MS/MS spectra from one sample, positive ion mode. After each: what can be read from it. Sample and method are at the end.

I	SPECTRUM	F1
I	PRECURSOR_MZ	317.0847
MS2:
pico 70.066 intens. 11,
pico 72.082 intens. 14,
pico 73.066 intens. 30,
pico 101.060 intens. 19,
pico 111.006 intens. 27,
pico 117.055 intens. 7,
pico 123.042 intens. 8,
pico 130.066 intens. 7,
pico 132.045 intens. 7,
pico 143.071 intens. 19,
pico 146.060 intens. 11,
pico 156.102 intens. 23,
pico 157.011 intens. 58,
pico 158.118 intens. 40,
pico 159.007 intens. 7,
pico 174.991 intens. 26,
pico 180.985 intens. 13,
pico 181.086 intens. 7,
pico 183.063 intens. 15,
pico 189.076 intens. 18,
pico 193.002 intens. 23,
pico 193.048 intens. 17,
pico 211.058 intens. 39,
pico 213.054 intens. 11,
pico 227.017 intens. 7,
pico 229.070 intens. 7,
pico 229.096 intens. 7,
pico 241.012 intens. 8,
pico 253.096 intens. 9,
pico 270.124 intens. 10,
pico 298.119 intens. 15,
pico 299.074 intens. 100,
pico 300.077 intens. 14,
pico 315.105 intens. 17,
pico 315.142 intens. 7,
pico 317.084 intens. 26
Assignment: Fragments with one fitting formula: 117.055 C5H9O3+, 101.060 C5H9O2+. Elutes at 2.5 min.

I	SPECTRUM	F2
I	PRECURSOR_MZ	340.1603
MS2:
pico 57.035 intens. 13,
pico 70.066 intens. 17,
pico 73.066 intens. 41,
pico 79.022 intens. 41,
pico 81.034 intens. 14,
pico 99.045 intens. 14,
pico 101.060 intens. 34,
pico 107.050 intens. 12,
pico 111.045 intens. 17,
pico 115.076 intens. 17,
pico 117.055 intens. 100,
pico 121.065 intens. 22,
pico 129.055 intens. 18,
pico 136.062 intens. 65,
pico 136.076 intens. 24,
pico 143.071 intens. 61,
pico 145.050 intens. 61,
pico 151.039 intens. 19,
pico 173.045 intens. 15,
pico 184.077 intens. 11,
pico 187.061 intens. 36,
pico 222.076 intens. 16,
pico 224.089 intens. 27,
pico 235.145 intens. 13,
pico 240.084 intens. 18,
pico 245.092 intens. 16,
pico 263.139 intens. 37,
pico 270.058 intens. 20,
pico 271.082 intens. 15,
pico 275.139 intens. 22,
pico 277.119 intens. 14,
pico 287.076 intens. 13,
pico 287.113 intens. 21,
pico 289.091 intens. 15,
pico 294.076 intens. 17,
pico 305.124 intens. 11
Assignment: Tentative composition C13H26NO9+. This ion alone may not settle the call. Confidence 0.54. Elutes at 2.6 min.
Annotated peaks: 305.124 C13H21O8+ (loss of H2O + NH3); 287.113 C13H19O7+ (loss of 2 H2O + NH3); 187.061 C8H11O5+; 184.077 C12H10NO+; 173.045 C7H9O5+; 151.039 C8H7O3+; 145.050 C6H9O4+; 136.076 C8H10NO+; 129.055 C6H9O3+; 121.065 C8H9O+; 117.055 C5H9O3+; 115.076 C6H11O2+; 111.045 C6H7O2+; 107.050 C7H7O+; 101.060 C5H9O2+; 99.045 C5H7O2+; 81.034 C5H5O+; 73.066 C4H9O+; 70.066 C4H8N+; 57.035 C3H5O+

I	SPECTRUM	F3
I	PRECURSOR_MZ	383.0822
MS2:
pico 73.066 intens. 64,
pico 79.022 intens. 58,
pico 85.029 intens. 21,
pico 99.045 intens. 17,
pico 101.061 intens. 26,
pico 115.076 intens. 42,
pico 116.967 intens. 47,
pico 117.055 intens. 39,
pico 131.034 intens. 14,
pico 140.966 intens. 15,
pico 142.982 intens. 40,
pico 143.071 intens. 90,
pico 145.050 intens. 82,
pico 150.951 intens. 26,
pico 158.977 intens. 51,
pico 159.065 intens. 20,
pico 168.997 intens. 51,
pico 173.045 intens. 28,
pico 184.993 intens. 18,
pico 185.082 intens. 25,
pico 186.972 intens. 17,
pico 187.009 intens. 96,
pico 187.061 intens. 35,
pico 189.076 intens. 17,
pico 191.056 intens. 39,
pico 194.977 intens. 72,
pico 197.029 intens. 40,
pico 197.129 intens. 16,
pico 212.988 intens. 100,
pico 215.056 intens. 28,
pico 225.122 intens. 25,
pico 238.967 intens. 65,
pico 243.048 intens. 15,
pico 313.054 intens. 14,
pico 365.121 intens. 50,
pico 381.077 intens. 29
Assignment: Fragments with one fitting formula: 117.055 C5H9O3+, 115.076 C6H11O2+, 101.061 C5H9O2+, 99.045 C5H7O2+, 85.029 C4H5O2+. Elutes at 2.7 min.

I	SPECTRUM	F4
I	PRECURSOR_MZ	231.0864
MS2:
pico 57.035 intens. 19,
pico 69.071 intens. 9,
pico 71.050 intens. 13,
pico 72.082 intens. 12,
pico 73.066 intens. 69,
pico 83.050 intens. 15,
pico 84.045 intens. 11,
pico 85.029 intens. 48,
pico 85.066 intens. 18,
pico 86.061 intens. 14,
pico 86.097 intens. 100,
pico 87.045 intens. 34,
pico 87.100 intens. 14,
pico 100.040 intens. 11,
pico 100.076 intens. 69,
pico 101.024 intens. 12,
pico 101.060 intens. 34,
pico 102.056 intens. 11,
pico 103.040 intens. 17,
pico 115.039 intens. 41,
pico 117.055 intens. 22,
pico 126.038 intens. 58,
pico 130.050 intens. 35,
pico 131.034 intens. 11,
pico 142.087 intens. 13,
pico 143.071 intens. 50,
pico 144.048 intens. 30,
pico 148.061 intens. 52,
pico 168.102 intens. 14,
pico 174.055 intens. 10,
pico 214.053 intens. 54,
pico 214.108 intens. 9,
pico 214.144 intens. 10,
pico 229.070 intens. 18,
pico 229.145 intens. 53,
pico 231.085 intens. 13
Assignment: Neutral losses: C6H10O4 to 85.029. Fragments with one fitting formula: 117.055 C5H9O3+, 115.039 C5H7O3+, 103.040 C4H7O3+, 102.056 C4H8NO2+, 101.060 C5H9O2+, 101.024 C4H5O3+, 100.076 C5H10NO+, 100.040 C4H6NO2+, 87.045 C4H7O2+, 86.061 C4H8NO+, 85.066 C5H9O+, 85.029 C4H5O2+, 84.045 C4H6NO+, 83.050 C5H7O+. Elutes at 2.7 min.

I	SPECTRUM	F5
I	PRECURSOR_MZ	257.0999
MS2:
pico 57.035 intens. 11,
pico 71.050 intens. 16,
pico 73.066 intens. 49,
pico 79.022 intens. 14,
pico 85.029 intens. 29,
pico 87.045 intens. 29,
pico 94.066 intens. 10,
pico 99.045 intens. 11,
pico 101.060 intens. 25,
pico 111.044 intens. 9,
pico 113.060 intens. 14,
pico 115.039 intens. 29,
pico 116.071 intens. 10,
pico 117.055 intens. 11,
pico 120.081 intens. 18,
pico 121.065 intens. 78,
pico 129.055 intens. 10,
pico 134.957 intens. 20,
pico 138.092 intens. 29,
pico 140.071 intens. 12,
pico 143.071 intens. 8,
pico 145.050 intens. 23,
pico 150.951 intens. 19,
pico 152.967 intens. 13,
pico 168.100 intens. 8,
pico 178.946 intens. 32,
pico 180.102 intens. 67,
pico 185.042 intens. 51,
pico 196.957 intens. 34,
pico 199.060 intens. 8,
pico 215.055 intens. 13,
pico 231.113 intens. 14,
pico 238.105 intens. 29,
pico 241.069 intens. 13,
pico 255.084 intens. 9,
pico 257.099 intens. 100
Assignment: Fragments with one fitting formula: 138.092 C8H12NO+, 129.055 C6H9O3+, 121.065 C8H9O+, 120.081 C8H10N+, 117.055 C5H9O3+, 116.071 C5H10NO2+, 115.039 C5H7O3+, 113.060 C6H9O2+, 101.060 C5H9O2+, 99.045 C5H7O2+, 94.066 C6H8N+, 87.045 C4H7O2+, 85.029 C4H5O2+. Possible markers: 120.081 (phenylalanine immonium). Elutes at 2.7 min.

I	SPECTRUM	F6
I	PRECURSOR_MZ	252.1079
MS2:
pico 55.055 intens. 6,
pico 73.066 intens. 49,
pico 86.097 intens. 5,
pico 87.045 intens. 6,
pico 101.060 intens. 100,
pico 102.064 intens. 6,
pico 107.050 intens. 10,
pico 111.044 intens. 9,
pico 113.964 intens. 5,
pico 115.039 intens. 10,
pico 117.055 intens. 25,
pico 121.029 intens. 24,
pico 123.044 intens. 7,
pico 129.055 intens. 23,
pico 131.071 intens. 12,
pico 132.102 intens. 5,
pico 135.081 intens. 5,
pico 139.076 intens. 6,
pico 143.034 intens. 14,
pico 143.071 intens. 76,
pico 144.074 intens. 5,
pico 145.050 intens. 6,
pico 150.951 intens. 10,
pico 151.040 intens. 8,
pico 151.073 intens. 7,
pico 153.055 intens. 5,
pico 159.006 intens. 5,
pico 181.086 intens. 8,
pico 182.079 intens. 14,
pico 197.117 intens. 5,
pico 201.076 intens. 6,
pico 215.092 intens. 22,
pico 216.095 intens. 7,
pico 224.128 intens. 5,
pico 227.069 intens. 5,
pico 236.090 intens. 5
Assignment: Likely formula C9H14O7 ([M+NH4]+, ion C9H18NO7+). Confidence 0.84. Elutes at 2.7 min.
Annotated peaks: 153.055 C8H9O3+ (loss of CH9NO4); 151.040 C8H7O3+; 145.050 C6H9O4+; 143.034 C6H7O4+; 139.076 C8H11O2+; 131.071 C6H11O3+; 129.055 C6H9O3+; 123.044 C7H7O2+; 121.029 C7H5O2+; 117.055 C5H9O3+; 115.039 C5H7O3+; 111.044 C6H7O2+; 107.050 C7H7O+; 101.060 C5H9O2+; 87.045 C4H7O2+; 73.066 C4H9O+; 55.055 C4H7+

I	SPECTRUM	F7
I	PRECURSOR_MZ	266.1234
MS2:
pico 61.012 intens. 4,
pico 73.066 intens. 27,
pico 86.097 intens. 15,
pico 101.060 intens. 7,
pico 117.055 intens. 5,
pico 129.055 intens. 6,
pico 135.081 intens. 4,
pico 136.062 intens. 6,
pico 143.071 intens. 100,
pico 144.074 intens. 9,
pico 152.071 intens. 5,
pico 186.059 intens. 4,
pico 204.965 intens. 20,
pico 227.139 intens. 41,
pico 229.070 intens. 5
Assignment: Tentative composition C10H20NO7+. This ion alone may not settle the call. Confidence 0.88. Elutes at 2.8 min.
Annotated peaks: 152.071 C8H10NO2+; 135.081 C9H11O+; 129.055 C6H9O3+; 117.055 C5H9O3+; 101.060 C5H9O2+; 86.097 C5H12N+; 73.066 C4H9O+

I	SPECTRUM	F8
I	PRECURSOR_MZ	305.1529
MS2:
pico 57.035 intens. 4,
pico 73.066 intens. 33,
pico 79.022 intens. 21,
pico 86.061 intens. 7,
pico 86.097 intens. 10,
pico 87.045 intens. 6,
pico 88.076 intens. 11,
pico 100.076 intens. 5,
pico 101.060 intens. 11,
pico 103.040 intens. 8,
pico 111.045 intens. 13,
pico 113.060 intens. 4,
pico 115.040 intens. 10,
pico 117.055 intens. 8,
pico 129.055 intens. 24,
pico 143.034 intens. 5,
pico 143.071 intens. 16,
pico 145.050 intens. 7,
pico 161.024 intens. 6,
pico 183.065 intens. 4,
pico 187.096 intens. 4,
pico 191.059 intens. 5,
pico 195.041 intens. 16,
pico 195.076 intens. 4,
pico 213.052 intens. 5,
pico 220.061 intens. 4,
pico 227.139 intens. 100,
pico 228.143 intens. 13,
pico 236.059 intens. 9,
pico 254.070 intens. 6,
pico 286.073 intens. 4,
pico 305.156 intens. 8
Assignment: Fragments with one fitting formula: 129.055 C6H9O3+, 117.055 C5H9O3+, 115.040 C5H7O3+, 111.045 C6H7O2+, 103.040 C4H7O3+, 101.060 C5H9O2+, 88.076 C4H10NO+, 87.045 C4H7O2+, 86.097 C5H12N+, 86.061 C4H8NO+. Elutes at 2.8 min.

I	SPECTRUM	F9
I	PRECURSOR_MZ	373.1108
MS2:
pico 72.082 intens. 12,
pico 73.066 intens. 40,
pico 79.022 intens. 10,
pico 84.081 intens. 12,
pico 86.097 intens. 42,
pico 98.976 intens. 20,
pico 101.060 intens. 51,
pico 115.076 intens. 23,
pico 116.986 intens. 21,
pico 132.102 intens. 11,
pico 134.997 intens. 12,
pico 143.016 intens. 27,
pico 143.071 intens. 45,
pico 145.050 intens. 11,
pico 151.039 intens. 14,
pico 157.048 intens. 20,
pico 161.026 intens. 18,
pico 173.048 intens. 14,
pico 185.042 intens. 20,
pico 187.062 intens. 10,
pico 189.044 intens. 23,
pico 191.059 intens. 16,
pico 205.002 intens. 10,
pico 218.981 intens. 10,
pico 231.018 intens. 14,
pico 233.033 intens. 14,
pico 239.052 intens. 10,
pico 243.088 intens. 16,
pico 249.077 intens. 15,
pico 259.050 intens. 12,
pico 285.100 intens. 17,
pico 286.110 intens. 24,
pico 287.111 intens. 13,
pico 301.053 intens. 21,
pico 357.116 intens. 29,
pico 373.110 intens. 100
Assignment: Neutral losses: C3H2O3 to 287.111. Fragments with one fitting formula: 132.102 C6H14NO2+, 115.076 C6H11O2+, 101.060 C5H9O2+, 86.097 C5H12N+, 84.081 C5H10N+. Possible markers: 86.097 (leucine or isoleucine immonium), 84.081 (lysine or pipecolate immonium). Elutes at 2.8 min.

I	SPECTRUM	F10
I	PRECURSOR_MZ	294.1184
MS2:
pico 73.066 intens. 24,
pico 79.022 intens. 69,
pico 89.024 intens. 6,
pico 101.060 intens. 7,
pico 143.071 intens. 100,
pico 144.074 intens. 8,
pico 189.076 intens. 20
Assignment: Likely formula C11H16O8 ([M+NH4]+, ion C11H20NO8+). Confidence 0.75. Elutes at 2.8 min.
Annotated peaks: 189.076 C8H13O5+; 101.060 C5H9O2+; 89.024 C3H5O3+; 73.066 C4H9O+

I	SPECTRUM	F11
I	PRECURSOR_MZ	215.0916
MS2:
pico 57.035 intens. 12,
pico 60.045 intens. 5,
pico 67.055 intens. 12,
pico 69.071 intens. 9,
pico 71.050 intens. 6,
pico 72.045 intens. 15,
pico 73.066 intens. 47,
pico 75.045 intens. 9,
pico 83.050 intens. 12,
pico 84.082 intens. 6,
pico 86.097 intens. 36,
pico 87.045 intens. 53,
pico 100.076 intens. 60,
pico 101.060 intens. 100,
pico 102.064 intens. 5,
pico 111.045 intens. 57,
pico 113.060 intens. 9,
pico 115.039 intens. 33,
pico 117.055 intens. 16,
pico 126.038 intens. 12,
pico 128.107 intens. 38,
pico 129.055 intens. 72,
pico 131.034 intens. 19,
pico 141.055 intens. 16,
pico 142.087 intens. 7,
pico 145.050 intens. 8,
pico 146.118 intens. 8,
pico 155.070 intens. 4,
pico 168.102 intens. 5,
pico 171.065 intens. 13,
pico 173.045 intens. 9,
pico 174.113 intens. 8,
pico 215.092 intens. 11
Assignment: Neutral losses: C5H8O4 to 83.050. Fragments with one fitting formula: 142.087 C7H12NO2+, 141.055 C7H9O3+, 129.055 C6H9O3+, 117.055 C5H9O3+, 115.039 C5H7O3+, 113.060 C6H9O2+, 111.045 C6H7O2+, 101.060 C5H9O2+, 87.045 C4H7O2+, 84.082 C5H10N+, 83.050 C5H7O+, 75.045 C3H7O2+. Elutes at 2.8 min.

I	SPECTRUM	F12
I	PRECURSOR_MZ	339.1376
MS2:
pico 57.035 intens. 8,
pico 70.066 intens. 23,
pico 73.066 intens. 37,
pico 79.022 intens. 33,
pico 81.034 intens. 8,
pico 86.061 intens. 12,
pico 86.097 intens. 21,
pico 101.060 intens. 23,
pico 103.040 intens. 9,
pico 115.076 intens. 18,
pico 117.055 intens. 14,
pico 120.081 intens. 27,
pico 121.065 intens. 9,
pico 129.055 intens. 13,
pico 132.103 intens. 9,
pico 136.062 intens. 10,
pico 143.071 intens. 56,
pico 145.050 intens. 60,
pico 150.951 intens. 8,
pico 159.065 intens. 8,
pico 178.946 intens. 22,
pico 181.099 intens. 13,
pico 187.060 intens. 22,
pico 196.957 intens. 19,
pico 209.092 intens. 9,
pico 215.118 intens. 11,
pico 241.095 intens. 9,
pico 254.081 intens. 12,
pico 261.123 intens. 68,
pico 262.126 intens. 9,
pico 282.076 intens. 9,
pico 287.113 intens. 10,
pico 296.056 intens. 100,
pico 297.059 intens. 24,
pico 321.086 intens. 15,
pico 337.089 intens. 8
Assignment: Fragments with one fitting formula: 136.062 C5H6N5+, 132.103 C6H14NO2+, 129.055 C6H9O3+, 121.065 C8H9O+, 120.081 C8H10N+, 117.055 C5H9O3+, 115.076 C6H11O2+, 103.040 C4H7O3+, 101.060 C5H9O2+, 86.097 C5H12N+, 86.061 C4H8NO+, 81.034 C5H5O+. Possible markers: 120.081 (phenylalanine immonium), 86.097 (leucine or isoleucine immonium). Elutes at 2.8 min.

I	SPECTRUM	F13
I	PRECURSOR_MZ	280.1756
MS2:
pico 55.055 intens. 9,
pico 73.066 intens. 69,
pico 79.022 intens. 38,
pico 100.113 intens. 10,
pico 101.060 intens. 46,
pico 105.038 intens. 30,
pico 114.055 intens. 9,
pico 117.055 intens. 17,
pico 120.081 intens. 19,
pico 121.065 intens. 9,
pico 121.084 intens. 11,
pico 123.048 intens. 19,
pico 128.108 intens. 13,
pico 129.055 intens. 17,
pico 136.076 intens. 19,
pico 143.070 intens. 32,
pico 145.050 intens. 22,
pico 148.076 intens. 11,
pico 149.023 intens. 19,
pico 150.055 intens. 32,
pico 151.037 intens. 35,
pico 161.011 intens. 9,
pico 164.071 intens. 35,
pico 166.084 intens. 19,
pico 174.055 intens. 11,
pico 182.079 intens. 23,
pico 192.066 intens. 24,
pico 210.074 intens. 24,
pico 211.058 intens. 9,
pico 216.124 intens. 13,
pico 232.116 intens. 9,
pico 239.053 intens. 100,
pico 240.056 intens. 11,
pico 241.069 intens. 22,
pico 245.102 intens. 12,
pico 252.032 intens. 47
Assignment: Neutral losses: C6H12O6 to 100.113. Fragments with one fitting formula: 128.108 C7H14NO+, 117.055 C5H9O3+, 101.060 C5H9O2+, 100.113 C6H14N+. Elutes at 2.8 min.

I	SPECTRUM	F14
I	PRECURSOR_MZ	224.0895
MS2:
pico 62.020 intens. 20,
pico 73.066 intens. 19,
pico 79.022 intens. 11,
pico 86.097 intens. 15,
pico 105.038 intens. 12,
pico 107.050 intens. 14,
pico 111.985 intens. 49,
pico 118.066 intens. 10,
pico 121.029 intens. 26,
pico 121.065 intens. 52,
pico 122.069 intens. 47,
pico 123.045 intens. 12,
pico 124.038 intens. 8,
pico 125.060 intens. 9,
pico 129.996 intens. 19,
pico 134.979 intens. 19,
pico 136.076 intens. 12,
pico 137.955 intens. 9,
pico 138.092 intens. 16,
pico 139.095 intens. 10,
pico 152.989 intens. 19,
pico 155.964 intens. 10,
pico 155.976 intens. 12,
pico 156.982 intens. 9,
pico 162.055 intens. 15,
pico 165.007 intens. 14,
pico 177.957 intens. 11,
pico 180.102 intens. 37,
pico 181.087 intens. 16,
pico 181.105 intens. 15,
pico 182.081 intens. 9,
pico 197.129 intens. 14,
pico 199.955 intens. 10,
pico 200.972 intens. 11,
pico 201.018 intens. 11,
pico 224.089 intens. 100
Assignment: Neutral losses: C2H2O to 182.081. Fragments with one fitting formula: 138.092 C8H12NO+, 125.060 C7H9O2+, 86.097 C5H12N+. Possible markers: 86.097 (leucine or isoleucine immonium). Elutes at 2.8 min.

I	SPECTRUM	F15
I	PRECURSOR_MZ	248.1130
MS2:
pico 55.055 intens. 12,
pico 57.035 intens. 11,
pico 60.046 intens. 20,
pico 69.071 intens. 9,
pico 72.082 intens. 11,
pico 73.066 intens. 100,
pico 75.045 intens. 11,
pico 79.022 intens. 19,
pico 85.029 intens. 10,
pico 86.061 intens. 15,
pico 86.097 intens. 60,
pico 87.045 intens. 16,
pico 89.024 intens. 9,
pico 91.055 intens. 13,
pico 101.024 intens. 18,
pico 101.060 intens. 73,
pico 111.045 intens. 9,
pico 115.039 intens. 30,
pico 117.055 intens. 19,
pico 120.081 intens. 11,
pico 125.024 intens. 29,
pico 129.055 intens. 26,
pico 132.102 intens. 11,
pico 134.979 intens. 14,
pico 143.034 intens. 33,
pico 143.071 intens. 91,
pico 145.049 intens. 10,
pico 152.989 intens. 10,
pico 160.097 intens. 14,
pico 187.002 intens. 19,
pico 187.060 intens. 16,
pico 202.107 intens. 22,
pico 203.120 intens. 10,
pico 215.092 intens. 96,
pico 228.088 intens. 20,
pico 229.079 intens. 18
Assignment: Likely formula C10H17NO6 ([M+H]+, ion C10H18NO6+). Confidence 0.76. Elutes at 2.8 min.
Annotated peaks: 202.107 C9H16NO4+ (loss of CH2O2); 187.060 C8H11O5+ (loss of C2H7NO); 160.097 C7H14NO3+ (loss of C3H4O3); 145.049 C6H9O4+; 143.034 C6H7O4+; 132.102 C6H14NO2+; 129.055 C6H9O3+; 125.024 C6H5O3+; 120.081 C8H10N+; 117.055 C5H9O3+; 115.039 C5H7O3+; 111.045 C6H7O2+; 101.060 C5H9O2+; 101.024 C4H5O3+; 91.055 C7H7+; 89.024 C3H5O3+; 87.045 C4H7O2+; 86.097 C5H12N+; 86.061 C4H8NO+; 85.029 C4H5O2+; 75.045 C3H7O2+; 73.066 C4H9O+; 72.082 C4H10N+; 69.071 C5H9+; 60.046 C2H6NO+; 57.035 C3H5O+; 55.055 C4H7+

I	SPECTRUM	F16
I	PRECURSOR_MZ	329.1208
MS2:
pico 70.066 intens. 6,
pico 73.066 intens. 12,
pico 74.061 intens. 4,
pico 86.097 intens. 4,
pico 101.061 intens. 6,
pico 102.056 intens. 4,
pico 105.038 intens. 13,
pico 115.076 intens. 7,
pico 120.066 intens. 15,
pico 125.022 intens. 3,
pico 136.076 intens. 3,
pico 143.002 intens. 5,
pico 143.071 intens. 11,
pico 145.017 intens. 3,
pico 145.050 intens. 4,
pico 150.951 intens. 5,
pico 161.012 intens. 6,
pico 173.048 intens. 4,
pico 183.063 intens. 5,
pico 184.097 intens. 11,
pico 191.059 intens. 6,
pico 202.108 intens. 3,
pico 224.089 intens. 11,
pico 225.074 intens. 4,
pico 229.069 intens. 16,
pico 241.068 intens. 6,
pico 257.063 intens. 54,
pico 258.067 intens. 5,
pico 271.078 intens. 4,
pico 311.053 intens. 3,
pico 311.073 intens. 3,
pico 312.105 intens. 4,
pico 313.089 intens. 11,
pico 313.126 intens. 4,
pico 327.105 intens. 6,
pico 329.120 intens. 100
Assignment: Fragments with one fitting formula: 136.076 C8H10NO+, 120.066 C4H10NO3+, 115.076 C6H11O2+, 102.056 C4H8NO2+, 101.061 C5H9O2+, 86.097 C5H12N+, 74.061 C3H8NO+. Elutes at 2.8 min.

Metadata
Species: Fusarium fujikuroi
Acquired on: Q Exactive
This injection: material: culture extract; treatment: conditioned medium of R. solanacearum GMI1000 (ralsolamycin producer); medium: high-nitrogen ICI medium (60 mM NH4NO3)
Study: Fusarium
